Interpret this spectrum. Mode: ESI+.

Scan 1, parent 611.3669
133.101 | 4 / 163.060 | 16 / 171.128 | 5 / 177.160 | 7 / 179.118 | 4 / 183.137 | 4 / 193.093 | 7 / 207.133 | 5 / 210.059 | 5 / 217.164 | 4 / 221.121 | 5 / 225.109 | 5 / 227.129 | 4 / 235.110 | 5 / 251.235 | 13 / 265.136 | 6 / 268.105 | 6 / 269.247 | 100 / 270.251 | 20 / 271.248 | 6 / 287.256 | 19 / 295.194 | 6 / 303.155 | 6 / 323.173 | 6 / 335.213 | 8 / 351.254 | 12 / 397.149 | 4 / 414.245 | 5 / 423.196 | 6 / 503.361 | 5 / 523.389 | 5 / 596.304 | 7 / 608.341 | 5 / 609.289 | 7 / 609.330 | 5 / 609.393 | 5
Composition C29H55O13+; not identified further. This scan alone may not settle the call. Confidence 0.90. RT = 281 s.
Ranked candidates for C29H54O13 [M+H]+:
- CC(CCCCCCCCCCCCCCC(=O)O)OC1OC(CO)C(O)C(O)C1OC1OC(CO)C(O)C(O)C1O (0.07)
- COC(=O)CCCCCCCCCCCCCCCOC1OC(CO)C(O)C(O)C1OC1OC(CO)C(O)C(O)C1O (0.06)
- COC(=O)CCCCCCCCCCCCCC(C)OC1OC(CO)C(O)C(O)C1OC1OC(CO)C(O)C(O)C1O (0.03)
- none of these (0.84)
Peak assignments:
- m/z 133.101 C10H13+
- m/z 163.060 C6H11O5+
- m/z 183.137 C11H19O2+
- m/z 235.110 C17H15O+
- m/z 251.235 C17H31O+
- m/z 269.247 C17H33O2+
- m/z 287.256 C17H35O3+

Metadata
Species: Homo sapiens
Mass spectrometer: maXis
Preparation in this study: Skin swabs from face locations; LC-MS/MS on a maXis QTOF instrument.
Time: day 1, 4 hours after first use
Treatment: Colgate facial cleanser
Material: facial skin swab
Title: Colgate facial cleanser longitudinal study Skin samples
Keywords: Facial cleanser, skin, temporal
